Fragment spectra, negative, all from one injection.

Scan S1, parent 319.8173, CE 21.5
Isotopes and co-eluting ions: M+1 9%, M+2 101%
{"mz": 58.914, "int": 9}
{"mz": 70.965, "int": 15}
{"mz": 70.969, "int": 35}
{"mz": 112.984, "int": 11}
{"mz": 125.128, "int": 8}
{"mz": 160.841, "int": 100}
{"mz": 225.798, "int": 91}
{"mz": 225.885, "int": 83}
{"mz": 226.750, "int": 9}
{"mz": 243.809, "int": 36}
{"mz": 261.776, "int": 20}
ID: Likely inorganic or metal-containing ion. Eluted at 31.8 min.

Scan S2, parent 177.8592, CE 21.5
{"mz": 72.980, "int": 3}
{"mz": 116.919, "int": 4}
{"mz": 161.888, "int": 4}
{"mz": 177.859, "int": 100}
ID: Likely inorganic or metal-containing ion. This scan alone may not settle the call. Eluted at 31.9 min.

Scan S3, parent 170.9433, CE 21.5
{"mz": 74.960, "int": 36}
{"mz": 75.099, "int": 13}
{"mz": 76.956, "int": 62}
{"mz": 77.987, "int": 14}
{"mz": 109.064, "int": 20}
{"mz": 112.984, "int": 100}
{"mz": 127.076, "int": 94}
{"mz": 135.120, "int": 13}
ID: Likely inorganic or metal-containing ion. The spectrum may be mixed. Eluted at 31.9 min.

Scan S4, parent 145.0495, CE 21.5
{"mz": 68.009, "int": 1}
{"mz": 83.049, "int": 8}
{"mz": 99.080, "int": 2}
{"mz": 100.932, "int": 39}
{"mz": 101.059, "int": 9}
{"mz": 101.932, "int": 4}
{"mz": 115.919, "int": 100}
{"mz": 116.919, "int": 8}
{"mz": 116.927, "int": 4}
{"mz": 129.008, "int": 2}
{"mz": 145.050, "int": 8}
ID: Likely inorganic or metal-containing ion. The spectrum may be mixed. Eluted at 31.9 min.

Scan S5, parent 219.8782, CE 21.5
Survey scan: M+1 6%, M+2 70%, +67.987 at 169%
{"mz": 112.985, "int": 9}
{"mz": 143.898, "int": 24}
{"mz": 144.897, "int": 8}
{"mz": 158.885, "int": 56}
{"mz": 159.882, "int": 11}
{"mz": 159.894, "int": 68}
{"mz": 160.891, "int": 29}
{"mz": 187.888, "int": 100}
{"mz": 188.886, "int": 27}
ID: Likely inorganic or metal-containing ion. Eluted at 31.9 min.

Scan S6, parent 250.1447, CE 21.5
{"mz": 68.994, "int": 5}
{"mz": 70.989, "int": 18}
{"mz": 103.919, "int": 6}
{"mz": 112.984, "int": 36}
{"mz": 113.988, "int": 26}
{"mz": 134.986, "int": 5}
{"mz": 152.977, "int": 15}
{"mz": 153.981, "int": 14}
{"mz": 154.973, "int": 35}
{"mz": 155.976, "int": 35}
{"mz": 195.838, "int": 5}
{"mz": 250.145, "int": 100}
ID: Likely inorganic or metal-containing ion. The spectrum may be mixed. Eluted at 31.9 min.

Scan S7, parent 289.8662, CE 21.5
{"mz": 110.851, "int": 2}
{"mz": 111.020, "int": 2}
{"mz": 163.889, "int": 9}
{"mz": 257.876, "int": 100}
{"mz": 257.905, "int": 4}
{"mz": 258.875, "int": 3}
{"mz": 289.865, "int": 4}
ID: Likely inorganic or metal-containing ion. This scan alone may not settle the call. Eluted at 31.9 min.

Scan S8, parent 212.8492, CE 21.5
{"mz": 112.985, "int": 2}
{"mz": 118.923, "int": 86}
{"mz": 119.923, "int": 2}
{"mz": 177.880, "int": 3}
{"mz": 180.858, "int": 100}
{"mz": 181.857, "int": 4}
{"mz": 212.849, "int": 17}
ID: Likely inorganic or metal-containing ion. The spectrum may be mixed. Eluted at 31.9 min.

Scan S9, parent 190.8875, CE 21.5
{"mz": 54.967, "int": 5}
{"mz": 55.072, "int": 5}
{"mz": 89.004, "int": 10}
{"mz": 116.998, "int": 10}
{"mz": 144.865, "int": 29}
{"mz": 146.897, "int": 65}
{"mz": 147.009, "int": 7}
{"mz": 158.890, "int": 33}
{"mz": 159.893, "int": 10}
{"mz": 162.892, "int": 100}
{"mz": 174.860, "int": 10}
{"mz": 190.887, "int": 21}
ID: Likely inorganic or metal-containing ion. The spectrum may be mixed. Eluted at 31.9 min.

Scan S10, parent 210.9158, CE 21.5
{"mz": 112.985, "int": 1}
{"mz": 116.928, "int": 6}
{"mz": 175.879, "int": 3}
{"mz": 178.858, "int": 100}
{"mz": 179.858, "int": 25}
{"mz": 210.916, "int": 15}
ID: Likely inorganic or metal-containing ion. The spectrum may be mixed. Eluted at 31.9 min.

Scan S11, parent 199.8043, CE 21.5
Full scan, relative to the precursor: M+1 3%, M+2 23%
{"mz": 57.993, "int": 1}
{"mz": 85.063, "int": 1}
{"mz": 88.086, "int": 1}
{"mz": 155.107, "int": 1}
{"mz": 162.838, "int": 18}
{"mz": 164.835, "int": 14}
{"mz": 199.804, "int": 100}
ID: Likely inorganic or metal-containing ion. This scan alone may not settle the call. Eluted at 31.9 min.

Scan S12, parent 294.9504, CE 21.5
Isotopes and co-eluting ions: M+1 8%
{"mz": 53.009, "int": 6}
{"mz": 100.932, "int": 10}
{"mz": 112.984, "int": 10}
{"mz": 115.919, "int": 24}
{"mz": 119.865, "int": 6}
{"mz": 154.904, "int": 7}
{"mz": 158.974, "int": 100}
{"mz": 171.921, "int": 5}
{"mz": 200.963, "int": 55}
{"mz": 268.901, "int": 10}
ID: Likely inorganic or metal-containing ion. Eluted at 31.9 min.

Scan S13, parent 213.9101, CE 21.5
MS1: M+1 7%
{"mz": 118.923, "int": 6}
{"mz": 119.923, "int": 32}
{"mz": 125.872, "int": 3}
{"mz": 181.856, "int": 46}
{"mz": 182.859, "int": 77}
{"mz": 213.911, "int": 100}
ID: Likely inorganic or metal-containing ion. Eluted at 31.9 min.

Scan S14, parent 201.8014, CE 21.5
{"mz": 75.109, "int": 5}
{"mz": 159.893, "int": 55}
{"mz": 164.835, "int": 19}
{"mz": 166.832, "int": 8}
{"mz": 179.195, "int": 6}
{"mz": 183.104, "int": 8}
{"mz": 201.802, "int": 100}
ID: Likely inorganic or metal-containing ion. Eluted at 31.9 min.

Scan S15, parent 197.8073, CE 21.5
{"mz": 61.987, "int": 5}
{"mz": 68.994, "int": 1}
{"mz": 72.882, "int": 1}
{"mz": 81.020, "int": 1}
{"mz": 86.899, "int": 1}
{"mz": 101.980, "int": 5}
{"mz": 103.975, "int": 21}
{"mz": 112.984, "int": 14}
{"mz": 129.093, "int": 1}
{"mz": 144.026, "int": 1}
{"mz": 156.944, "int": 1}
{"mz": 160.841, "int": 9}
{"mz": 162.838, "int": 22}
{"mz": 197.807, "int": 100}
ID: Likely inorganic or metal-containing ion. Eluted at 31.9 min.

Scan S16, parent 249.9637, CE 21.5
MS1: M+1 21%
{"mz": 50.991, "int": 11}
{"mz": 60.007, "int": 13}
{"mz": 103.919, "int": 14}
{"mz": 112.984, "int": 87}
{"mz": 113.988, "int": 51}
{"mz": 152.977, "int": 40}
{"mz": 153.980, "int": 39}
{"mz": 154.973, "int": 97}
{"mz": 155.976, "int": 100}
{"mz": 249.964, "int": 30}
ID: Likely inorganic or metal-containing ion. Eluted at 31.8 min.

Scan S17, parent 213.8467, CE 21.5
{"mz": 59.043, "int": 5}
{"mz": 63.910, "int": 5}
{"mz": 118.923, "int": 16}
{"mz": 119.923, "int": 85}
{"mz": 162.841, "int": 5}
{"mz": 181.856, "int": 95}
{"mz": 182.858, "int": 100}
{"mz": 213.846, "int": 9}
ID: Likely inorganic or metal-containing ion. The spectrum may be mixed. Eluted at 31.9 min.

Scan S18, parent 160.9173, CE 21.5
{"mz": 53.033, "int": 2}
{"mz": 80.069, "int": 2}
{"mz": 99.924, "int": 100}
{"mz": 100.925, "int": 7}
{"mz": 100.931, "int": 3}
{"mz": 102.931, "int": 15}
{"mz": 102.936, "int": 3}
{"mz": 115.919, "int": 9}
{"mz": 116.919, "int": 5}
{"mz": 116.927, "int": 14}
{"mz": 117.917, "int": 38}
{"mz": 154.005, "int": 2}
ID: Likely inorganic or metal-containing ion. The spectrum may be mixed. Eluted at 31.8 min.

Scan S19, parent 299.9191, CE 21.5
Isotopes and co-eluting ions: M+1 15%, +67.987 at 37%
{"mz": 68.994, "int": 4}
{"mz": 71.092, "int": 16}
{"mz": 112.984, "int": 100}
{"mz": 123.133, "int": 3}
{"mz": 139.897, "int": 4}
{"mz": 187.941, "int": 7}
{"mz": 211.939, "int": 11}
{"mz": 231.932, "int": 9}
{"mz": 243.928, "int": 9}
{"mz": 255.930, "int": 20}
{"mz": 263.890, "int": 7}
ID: Likely inorganic or metal-containing ion. Eluted at 31.9 min.

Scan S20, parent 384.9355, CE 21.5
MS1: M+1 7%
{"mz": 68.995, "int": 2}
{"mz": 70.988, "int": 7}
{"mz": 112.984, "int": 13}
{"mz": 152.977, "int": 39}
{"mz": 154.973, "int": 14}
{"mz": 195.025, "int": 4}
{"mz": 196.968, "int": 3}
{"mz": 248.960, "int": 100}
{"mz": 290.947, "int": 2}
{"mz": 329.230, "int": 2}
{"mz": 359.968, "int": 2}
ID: Likely inorganic or metal-containing ion. Eluted at 31.8 min.

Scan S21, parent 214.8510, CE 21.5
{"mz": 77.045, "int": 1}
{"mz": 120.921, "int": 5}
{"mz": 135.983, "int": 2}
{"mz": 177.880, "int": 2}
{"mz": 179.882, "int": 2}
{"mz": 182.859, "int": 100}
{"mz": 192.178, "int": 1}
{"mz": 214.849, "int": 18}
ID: Likely inorganic or metal-containing ion. This scan alone may not settle the call. The spectrum may be mixed. Eluted at 31.9 min.

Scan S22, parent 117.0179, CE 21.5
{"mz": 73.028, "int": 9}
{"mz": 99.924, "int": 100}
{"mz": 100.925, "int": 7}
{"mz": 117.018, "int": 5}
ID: Likely inorganic or metal-containing ion. This scan alone may not settle the call. The spectrum may be mixed. Eluted at 32.0 min.

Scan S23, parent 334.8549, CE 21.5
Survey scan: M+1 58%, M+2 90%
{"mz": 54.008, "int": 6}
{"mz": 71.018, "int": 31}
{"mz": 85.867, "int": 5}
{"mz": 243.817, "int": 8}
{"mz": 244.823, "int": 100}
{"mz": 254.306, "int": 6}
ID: Likely inorganic or metal-containing ion. This scan alone may not settle the call. Eluted at 31.9 min.

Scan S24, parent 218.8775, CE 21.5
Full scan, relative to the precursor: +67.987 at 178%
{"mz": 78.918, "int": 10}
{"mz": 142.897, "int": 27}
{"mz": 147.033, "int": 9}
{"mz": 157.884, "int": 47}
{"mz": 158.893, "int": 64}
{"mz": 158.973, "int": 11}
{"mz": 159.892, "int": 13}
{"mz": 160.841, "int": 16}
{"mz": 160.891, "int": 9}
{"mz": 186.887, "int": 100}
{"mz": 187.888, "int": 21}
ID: Likely inorganic or metal-containing ion. Eluted at 31.9 min.

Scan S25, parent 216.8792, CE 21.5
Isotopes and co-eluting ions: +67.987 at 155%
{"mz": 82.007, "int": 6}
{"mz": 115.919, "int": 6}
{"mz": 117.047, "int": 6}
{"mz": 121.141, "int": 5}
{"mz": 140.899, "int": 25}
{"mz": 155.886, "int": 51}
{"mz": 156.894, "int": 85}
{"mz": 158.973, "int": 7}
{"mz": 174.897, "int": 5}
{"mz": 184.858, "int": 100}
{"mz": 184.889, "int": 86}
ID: Likely inorganic or metal-containing ion. Eluted at 31.9 min.

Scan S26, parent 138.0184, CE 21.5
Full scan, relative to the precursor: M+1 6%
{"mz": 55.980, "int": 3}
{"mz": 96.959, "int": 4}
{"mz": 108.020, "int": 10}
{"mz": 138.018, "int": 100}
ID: Likely inorganic or metal-containing ion. This scan alone may not settle the call. Eluted at 31.9 min.

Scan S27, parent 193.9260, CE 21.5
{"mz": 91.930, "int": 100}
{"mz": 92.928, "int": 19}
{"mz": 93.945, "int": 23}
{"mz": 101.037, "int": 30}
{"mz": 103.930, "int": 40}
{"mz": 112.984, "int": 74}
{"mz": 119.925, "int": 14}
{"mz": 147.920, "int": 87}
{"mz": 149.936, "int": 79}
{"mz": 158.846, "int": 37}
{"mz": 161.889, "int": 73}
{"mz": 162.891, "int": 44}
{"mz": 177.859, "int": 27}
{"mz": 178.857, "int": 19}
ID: Likely inorganic or metal-containing ion. The spectrum may be mixed. Eluted at 31.9 min.

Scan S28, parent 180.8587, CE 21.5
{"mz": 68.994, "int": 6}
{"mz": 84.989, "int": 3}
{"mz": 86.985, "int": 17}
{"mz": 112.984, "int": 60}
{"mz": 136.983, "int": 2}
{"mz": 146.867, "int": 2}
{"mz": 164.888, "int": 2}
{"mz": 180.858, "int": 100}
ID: Likely inorganic or metal-containing ion. The spectrum may be mixed. Eluted at 31.9 min.

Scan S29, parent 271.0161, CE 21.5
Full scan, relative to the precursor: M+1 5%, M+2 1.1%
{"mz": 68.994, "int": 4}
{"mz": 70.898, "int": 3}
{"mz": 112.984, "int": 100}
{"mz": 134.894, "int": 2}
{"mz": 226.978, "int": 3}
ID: Likely inorganic or metal-containing ion. Eluted at 31.9 min.

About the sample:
Source: Solanum lycopersicum
Acquired on: Thermo Q Exactive Plus Orbitrap
Extract: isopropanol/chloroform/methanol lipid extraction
Strain: Moneymaker
Material: roots
Method: C30 reversed phase, negative mode
Treatment: hypoxia (48 h waterlogging)
Study: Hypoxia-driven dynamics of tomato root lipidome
